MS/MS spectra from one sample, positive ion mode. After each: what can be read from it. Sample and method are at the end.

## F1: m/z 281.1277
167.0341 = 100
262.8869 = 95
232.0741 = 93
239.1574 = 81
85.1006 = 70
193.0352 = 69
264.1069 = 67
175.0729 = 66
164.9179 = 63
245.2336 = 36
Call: Tentative composition C17H17N2O2+. A better scan would help confirm this. Much of the strong signal is not assigned to this ion. Elutes at 5.5 min.

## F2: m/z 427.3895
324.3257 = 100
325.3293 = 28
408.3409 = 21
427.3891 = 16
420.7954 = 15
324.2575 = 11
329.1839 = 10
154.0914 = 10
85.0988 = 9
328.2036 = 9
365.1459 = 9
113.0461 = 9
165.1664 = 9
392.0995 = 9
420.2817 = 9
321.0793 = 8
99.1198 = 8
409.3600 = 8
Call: [M+H]+ of C25H50N2O3; a weak lead is carboxymethyl-dimethyl-[3-(octadecanoylamino)propyl]azanium, CCCCCCCCCCCCCCCCCC(=O)NCCC[N+](C)(C)CC(=O)[O-] or something close to it. A better scan would help confirm this. Confidence 0.63. Elutes at 6.7 min.
Peaks:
324.3257: C21H42NO+
427.3891: C25H51N2O3+ (precursor)
Chance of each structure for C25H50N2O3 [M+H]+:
carboxymethyl-dimethyl-[3-(octadecanoylamino)propyl]azanium, CCCCCCCCCCCCCCCCCC(=O)NCCC[N+](C)(C)CC(=O)[O-] 0.63
CC(C)CCCCCCCCCCCCCCC(=O)NCCC[N+](C)(C)CC(=O)[O-] 0.05
other 0.32

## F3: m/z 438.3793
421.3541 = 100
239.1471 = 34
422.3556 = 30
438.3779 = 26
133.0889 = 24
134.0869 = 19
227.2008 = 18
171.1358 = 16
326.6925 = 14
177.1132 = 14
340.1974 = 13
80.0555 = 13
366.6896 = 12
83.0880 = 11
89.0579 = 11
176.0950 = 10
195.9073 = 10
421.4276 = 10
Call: Ion formula C23H52NO6+; adduct and structure open. Class: Organooxygen compounds. A better scan would help confirm this. Confidence 0.97. Elutes at 6.8 min.
Peaks:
227.2008: C14H27O2+
239.1471: C10H23O6+
421.3541: C23H49O6+
438.3779: C23H52NO6+ (precursor)

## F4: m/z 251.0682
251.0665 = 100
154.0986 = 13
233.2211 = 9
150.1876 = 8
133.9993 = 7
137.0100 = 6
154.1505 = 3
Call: Ion formula C14H12NaO3+; adduct and structure open. Another ion of the same compound would help confirm this. Elutes at 5.6 min.

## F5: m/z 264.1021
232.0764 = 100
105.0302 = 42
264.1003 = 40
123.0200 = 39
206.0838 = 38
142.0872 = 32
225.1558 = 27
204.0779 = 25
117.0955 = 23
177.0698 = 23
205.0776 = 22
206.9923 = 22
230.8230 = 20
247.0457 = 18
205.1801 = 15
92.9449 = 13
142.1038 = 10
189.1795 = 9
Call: Tentative composition C17H14NO2+. A better scan would help confirm this. Much of the strong signal is not assigned to this ion. Elutes at 5.5 min.

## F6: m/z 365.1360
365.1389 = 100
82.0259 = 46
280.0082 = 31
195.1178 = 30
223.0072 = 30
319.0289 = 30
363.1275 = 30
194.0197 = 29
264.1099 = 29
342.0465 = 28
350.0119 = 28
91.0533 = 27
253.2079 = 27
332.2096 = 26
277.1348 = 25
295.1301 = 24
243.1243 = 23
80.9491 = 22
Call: Tentative composition C20H22NaO5+. Another ion of the same compound would help confirm this. Elutes at 6.4 min.

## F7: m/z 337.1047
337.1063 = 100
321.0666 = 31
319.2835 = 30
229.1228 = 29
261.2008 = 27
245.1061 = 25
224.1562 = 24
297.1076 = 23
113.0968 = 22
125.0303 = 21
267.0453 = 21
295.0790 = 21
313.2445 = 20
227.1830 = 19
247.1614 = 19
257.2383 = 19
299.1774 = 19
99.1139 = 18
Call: Ion formula C18H18NaO5+; adduct and structure open. Another ion of the same compound would help confirm this. Much of the strong signal is not assigned to this ion. Elutes at 5.7 min.

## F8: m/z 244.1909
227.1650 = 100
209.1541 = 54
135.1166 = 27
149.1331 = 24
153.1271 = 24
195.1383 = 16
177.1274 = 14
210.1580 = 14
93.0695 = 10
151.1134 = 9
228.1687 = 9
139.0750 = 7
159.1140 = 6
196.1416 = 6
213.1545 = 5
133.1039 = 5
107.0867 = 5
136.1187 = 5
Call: [M+NH4]+ of C13H22O3; probably Methyl dihydrojasmonate, CCCCCC1C(=O)CCC1CC(=O)OC or a near isomer. Confidence 0.88. Elutes at 5.4 min.
Peaks:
93.0695: C7H9+
107.0867: C8H11+
135.1166: C10H15+
149.1331: C11H17+
153.1271: C10H17O+
177.1274: C12H17O+
195.1383: C12H19O2+
209.1541: C13H21O2+
227.1650: C13H23O3+
Chance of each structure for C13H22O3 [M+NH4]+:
Methyl dihydrojasmonate, CCCCCC1C(=O)CCC1CC(=O)OC 0.36
methyl 2-(3-oxo-1-pentylcyclopentyl)acetate, CCCCCC1(CC(=O)OC)CCC(=O)C1 0.04
methyl 2-(5-tert-butyl-2-oxocyclohexyl)acetate, COC(=O)CC1CC(C(C)(C)C)CCC1=O 0.03
methyl (3S)-3-[(1S)-2-oxocyclopentyl]heptanoate, CCCCC(CC(=O)OC)C1CCCC1=O 0.03
other 0.54

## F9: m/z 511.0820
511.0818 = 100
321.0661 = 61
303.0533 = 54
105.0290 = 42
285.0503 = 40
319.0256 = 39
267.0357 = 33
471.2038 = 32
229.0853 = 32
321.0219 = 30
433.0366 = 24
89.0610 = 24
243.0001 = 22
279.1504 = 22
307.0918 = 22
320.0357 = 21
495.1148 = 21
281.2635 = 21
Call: Losses from the precursor: C6H6 to 433.0366. Low-mass fragments fit 89.0610 C4H9O2+. Commonly read as 89.0610 (polyethylene glycol unit), though other structures fit. Formula: undetermined. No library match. Elutes at 5.7 min.

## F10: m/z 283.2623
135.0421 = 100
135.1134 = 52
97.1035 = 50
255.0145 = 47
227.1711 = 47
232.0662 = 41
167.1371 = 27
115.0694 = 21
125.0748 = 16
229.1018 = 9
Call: Ion formula C18H35O2+; adduct and structure open. A better scan would help confirm this. Much of the strong signal is not assigned to this ion. Elutes at 6.9 min.

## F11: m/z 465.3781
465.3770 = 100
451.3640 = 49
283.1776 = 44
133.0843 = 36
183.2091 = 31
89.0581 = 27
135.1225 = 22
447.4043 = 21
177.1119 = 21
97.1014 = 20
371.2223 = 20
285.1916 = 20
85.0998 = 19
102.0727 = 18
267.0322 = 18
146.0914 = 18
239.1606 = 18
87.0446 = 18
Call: Tentative composition C25H53O7+. The call may need more than this one scan. Much of the strong signal is not assigned to this ion. Elutes at 6.9 min.

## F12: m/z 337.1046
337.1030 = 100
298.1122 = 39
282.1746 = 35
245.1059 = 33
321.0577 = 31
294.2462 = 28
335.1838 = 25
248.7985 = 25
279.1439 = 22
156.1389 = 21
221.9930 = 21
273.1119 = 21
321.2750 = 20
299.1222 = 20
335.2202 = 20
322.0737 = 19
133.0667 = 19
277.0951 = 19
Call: Tentative composition C18H18NaO5+. Another ion of the same compound would help confirm this. Much of the strong signal is not assigned to this ion. Elutes at 5.7 min.

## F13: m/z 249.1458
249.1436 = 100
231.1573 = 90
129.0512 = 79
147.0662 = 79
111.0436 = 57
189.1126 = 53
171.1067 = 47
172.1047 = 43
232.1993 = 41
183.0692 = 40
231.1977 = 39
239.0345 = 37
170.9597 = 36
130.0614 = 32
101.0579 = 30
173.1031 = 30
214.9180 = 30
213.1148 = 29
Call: Tentative composition C13H22NaO3+. Another ion of the same compound would help confirm this. Much of the strong signal is not assigned to this ion. Elutes at 5.5 min.

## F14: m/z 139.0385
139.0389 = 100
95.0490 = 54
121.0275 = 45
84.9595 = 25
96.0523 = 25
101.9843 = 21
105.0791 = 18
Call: [M+H]+ of C7H6O3; a weak lead is 4-Hydroxybenzoic acid, O=C(O)c1ccc(O)cc1 or something close to it. Class: Benzene and substituted derivatives. Confidence 0.66. Elutes at 6.4 min.
Peaks:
95.0490: C6H7O+
121.0275: C7H5O2+
139.0389: C7H7O3+ (precursor)
Chance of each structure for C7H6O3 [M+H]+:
4-Hydroxybenzoic acid, O=C(O)c1ccc(O)cc1 0.38
3-hydroxybenzoic acid, O=C(O)c1cccc(O)c1 0.08
other 0.54

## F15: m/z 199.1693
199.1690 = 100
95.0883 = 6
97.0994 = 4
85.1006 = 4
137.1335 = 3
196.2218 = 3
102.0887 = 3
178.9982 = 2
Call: Tentative composition C12H23O2+. Elutes at 5.8 min.

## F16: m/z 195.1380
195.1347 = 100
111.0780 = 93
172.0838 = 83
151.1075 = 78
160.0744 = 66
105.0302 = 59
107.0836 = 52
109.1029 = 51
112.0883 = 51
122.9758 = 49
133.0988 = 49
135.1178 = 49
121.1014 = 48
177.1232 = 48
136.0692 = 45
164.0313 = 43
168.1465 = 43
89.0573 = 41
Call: Losses from the precursor: C2H4O2 to 135.1178. Low-mass fragments fit 135.1178 C10H15+, 121.1014 C9H13+. Formula: undetermined. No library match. Elutes at 5.3 min.

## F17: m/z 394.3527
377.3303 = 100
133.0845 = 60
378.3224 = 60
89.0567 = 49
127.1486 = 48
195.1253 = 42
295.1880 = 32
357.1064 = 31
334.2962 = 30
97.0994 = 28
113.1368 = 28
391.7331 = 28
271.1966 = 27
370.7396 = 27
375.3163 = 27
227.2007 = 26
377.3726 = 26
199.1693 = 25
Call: Ion formula C21H48NO5+; adduct and structure open. A better scan would help confirm this. Much of the strong signal is not assigned to this ion. Elutes at 6.8 min.

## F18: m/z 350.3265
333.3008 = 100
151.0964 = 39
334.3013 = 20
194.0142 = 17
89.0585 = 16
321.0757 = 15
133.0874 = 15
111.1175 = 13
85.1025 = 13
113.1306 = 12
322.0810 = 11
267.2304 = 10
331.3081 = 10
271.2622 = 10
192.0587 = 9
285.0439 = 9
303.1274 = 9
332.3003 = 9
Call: [M+NH4]+ of C19H40O4; a weak lead is 2-[2-(2-tridecoxyethoxy)ethoxy]ethanol, CCCCCCCCCCCCCOCCOCCOCCO or something close to it. Confidence 0.58. Elutes at 6.9 min.
Peaks:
85.1025: C6H13+
111.1175: C8H15+
151.0964: C6H15O4+
271.2622: C17H35O2+
333.3008: C19H41O4+
Chance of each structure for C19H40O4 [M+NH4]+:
2-[2-(2-tridecoxyethoxy)ethoxy]ethanol, CCCCCCCCCCCCCOCCOCCOCCO 0.58
other 0.42

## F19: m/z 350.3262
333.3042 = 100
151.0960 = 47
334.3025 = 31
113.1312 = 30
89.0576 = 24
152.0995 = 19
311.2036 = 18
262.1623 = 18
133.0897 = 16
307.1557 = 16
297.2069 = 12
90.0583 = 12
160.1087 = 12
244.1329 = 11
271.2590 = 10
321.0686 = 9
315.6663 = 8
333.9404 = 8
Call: Tentative composition C19H44NO4+. Elutes at 6.9 min.

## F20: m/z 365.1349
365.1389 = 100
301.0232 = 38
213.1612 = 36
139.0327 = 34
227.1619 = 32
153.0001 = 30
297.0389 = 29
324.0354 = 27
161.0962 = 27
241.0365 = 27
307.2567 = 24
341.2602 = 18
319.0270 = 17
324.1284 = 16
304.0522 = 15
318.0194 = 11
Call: Tentative composition C20H22NaO5+. Another ion of the same compound would help confirm this. Much of the strong signal is not assigned to this ion. Elutes at 6.4 min.

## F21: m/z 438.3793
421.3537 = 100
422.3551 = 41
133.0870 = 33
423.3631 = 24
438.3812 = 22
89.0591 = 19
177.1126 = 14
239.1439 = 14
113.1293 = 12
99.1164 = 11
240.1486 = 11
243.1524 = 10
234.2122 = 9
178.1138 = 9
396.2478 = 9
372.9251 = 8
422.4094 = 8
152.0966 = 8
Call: Likely formula C23H48O6 ([M+NH4]+, ion C23H52NO6+). Class: Organooxygen compounds. A better scan would help confirm this. Confidence 0.91. Elutes at 6.9 min.
Peaks:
99.1164: C7H15+
421.3537: C23H49O6+
438.3812: C23H52NO6+ (precursor)
Chance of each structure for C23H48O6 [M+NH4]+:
2-[2-[2-[2-(2-tridecoxyethoxy)ethoxy]ethoxy]ethoxy]ethanol, CCCCCCCCCCCCCOCCOCCOCCOCCOCCO 0.34
CCCCCCCCCCC(C)COCCOCCOCCOCCOCCO (in silico) 0.03
other 0.63

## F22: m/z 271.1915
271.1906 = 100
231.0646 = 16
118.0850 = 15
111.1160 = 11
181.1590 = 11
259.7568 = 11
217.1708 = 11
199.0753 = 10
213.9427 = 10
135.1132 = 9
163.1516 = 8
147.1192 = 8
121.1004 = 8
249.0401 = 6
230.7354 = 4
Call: Tentative composition C15H27O4+. A better scan would help confirm this. Elutes at 6.4 min.

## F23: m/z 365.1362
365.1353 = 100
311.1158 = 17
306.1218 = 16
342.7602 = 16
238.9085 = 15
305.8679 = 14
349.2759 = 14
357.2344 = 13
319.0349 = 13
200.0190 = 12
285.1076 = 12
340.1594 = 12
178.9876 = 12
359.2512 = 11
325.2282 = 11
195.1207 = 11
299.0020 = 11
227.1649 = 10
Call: Ion formula C20H22NaO5+; adduct and structure open. Another ion of the same compound would help confirm this. Much of the strong signal is not assigned to this ion. Elutes at 6.3 min.

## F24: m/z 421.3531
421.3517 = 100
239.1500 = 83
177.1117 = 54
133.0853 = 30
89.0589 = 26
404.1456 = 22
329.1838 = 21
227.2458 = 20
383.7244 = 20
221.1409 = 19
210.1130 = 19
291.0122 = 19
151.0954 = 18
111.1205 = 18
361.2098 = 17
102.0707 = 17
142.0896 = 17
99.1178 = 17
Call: Likely formula C23H48O6 ([M+H]+, ion C23H49O6+). Much of the strong signal is not assigned to this ion. Elutes at 6.9 min.

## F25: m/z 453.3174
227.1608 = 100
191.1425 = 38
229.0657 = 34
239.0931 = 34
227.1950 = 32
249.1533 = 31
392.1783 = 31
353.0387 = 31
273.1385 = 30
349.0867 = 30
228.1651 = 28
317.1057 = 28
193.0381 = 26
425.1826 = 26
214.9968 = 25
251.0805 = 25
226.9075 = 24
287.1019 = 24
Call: Tentative composition C26H45O6+. A better scan would help confirm this. Much of the strong signal is not assigned to this ion. Elutes at 5.5 min.

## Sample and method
Study organism: Homo sapiens
Instrument: maXis
Preparation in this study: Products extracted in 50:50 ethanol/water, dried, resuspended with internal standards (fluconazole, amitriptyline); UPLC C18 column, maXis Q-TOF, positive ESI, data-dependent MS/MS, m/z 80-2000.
Method: UPLC-Q-TOF maXis positive mode
Material: personal beauty product
Data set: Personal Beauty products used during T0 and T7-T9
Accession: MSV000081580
